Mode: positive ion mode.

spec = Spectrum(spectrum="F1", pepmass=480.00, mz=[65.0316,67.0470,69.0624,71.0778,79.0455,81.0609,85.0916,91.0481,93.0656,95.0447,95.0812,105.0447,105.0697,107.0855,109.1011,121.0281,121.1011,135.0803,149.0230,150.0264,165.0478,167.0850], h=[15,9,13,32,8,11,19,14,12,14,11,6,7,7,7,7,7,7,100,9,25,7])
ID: Unknown. Retention 18.6 min.

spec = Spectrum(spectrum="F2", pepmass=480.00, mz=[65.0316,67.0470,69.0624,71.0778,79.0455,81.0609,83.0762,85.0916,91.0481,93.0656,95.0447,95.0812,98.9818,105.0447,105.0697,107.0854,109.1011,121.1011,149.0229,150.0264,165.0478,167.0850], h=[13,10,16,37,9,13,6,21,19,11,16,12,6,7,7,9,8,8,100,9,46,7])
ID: No confident match or formula. Retention 18.6 min.

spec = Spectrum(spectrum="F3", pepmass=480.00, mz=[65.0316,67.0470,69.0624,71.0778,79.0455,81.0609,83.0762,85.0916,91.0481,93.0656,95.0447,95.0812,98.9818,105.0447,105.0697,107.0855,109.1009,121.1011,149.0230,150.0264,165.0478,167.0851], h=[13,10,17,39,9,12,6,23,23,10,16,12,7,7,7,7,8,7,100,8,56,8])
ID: No confident match or formula. Retention 18.6 min.

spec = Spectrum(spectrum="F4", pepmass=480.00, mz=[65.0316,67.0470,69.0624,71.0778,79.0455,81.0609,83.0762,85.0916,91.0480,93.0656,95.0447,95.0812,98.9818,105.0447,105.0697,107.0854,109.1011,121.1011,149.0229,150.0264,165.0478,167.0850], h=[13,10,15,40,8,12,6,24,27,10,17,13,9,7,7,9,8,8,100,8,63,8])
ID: No annotation. Retention 18.6 min.

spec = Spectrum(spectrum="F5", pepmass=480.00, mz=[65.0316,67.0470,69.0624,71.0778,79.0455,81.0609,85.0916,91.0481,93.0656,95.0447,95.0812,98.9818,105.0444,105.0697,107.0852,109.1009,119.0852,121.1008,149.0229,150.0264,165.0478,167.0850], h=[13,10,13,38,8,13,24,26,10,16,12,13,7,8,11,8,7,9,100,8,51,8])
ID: Unassigned. Retention 18.6 min.

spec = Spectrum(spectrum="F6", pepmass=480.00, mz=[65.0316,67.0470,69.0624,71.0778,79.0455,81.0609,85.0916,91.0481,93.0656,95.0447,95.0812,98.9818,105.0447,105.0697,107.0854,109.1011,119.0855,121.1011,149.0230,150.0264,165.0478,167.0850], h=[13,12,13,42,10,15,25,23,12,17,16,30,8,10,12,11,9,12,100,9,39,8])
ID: No confident match or formula. Retention 18.6 min.

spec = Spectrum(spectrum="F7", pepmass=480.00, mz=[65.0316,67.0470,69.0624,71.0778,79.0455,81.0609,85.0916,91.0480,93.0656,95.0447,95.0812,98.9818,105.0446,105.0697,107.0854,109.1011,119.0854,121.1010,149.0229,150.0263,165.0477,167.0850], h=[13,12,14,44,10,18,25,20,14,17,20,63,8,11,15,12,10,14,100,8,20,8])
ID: Unassigned. Retention 18.6 min.

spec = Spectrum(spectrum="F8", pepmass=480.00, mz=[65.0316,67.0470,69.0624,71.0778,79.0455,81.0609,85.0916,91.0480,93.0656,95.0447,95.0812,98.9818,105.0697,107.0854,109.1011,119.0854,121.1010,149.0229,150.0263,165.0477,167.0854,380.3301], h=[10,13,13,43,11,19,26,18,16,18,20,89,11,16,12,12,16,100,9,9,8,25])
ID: No annotation. Retention 18.6 min.

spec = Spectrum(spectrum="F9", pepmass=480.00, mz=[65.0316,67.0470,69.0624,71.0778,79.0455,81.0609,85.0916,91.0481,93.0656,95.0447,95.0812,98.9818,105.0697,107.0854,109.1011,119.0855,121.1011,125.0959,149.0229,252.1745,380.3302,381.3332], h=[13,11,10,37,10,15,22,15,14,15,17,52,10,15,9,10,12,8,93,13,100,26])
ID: No confident match or formula. Retention 18.7 min.

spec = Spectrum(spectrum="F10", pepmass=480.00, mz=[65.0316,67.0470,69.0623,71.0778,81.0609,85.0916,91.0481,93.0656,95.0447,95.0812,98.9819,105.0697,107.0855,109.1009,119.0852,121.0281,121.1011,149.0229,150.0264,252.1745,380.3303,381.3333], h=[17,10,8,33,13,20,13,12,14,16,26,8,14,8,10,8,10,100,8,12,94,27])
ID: Not annotated. Retention 18.7 min.

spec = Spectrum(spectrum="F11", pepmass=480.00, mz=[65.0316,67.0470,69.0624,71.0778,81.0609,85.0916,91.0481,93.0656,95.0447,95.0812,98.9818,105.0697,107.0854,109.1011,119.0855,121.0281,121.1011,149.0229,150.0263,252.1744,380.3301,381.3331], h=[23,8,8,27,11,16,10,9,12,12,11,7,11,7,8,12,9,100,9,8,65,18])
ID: Unknown. Retention 18.7 min.

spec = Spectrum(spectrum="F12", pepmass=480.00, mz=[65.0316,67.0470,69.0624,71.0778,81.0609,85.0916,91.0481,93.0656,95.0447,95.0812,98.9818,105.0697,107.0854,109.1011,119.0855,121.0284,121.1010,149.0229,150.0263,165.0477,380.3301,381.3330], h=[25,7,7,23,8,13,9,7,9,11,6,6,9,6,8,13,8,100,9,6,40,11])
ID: No confident match or formula. Retention 18.7 min.

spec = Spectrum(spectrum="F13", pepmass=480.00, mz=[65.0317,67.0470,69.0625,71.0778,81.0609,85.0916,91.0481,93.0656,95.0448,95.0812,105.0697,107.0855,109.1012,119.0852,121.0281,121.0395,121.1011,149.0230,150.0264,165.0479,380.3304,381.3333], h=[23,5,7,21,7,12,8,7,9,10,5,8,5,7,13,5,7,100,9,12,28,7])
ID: Not annotated. Retention 18.7 min.

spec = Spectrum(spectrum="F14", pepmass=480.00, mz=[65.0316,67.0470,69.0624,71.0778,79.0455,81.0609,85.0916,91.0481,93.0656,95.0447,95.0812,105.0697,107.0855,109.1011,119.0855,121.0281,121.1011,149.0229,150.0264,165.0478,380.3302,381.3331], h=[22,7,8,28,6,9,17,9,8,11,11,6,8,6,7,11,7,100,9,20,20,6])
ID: No annotation. Retention 18.7 min.

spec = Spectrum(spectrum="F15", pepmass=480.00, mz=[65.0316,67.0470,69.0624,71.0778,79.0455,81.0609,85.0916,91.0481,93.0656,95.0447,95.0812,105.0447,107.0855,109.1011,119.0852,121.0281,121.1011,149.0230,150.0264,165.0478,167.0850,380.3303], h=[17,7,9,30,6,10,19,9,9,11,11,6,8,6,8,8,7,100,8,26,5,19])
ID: No confident match or formula. Retention 18.7 min.

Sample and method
Run type: blank
Method: in-house method, reversed-phase LC-HRMS
